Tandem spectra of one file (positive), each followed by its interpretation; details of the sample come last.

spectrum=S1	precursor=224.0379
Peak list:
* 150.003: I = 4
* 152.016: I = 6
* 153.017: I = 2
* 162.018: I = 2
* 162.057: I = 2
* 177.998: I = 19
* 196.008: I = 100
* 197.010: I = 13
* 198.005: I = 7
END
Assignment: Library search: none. Formula candidates: C7H14NO3S2+ (62% of fragment height). Precursor loses C2H4 to 196.008, C2H6O to 177.998. It comes off at 4.1 min.

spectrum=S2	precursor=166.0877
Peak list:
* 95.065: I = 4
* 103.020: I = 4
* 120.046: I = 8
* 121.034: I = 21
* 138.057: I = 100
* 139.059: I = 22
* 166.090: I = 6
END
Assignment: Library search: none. Formula candidates: C6H16NO2S+ (57% of fragment height). Precursor loses C2H4 to 138.057. It comes off at 3.8 min.

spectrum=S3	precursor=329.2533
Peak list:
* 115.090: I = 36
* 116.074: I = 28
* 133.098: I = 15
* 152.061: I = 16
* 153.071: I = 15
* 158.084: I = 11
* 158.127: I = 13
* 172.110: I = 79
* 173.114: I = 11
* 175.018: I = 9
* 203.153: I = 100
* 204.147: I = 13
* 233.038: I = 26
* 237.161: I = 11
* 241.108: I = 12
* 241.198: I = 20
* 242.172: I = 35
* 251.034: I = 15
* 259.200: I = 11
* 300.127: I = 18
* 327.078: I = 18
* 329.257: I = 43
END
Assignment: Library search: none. No confident formula. By mass alone: 158.127 C7H16N3O+. It comes off at 3.7 min.

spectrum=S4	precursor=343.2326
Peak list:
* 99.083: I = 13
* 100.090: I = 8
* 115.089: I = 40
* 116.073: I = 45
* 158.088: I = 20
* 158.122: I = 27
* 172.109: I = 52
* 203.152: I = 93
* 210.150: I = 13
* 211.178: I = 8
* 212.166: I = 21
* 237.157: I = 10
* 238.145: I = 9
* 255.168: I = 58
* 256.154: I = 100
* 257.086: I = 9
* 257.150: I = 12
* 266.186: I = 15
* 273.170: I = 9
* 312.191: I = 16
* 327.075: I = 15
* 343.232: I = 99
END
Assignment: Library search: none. No confident formula. Precursor loses CH5N to 312.191. It comes off at 2.7 min.

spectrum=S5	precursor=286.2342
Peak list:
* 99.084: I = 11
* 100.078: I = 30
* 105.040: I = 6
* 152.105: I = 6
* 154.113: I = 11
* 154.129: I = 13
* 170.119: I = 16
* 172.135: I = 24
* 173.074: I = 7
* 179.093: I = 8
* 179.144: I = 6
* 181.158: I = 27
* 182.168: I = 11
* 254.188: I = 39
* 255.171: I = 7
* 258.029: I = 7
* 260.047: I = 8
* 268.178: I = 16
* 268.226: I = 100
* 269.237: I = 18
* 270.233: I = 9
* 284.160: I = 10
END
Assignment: Tentative composition C16H32NO3+. This scan alone may not settle the call. Confidence 0.51. It comes off at 3.7 min.
Assigned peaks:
152.105: C9H14NO+
170.119: C9H16NO2+
181.158: C12H21O+
268.226: C16H30NO2+ loss of H2O

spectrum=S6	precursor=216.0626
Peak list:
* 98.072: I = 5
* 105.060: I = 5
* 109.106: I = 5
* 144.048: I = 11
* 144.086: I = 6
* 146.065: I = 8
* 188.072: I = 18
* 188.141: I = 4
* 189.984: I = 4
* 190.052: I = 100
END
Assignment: Ion formula C10H11NNaO3+; adduct and structure open. This ion alone may not settle the call. Some main peaks are unassigned, so the spectrum may be mixed. It comes off at 3.4 min.

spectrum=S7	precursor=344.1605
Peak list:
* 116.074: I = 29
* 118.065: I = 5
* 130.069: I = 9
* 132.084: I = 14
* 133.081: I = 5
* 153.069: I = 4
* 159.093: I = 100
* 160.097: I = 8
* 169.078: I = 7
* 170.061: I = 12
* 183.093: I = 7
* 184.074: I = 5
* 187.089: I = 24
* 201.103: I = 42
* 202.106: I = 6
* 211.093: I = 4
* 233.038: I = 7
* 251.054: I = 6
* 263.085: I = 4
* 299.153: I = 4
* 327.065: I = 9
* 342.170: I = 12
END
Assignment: Ion C18H22N3O4+, likely [M+H]+ of C18H21N3O4; structure open. Likely class: Carboxylic acids and derivatives. Confidence 0.90. It comes off at 3.5 min.
Candidates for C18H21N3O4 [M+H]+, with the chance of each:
CC(=O)NC(Cc1c[nH]c2ccccc12)C(=O)N1CCC(C(=O)O)C1: 14%
CC(=O)NC(Cc1c[nH]c2ccccc12)C(=O)N1CCCC1C(=O)O (in silico): 4%
none of these: 82%
Assigned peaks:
118.065: C8H8N+
153.069: C12H9+
159.093: C10H11N2+
170.061: C11H8NO+
183.093: C12H11N2+
201.103: C12H13N2O+

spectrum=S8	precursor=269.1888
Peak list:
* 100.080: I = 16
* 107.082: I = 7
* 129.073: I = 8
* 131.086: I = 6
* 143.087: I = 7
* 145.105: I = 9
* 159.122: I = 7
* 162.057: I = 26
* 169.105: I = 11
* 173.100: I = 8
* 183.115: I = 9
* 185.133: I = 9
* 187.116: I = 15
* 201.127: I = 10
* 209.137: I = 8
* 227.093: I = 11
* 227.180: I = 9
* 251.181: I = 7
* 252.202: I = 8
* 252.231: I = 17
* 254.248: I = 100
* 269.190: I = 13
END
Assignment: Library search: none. No confident formula. Precursor loses C5H8 to 201.127. It comes off at 4.0 min.

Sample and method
Source given for the study: animalia
Mass spectrometer: maXis
Preparation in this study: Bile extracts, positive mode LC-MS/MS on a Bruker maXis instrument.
Method: positive mode LC-MS/MS, maXis
Material: bile
Dataset: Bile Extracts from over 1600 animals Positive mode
